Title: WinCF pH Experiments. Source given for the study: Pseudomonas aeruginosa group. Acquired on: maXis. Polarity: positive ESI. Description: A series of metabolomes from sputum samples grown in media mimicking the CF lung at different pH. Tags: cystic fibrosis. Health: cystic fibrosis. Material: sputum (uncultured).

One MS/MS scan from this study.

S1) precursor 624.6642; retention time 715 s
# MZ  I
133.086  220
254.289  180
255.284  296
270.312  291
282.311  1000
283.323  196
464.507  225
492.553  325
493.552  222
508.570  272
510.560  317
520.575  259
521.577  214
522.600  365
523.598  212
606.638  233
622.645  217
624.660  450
Best ion formula, uncertain: C41H86NO2+. Some main peaks are unassigned, so the spectrum may be mixed.
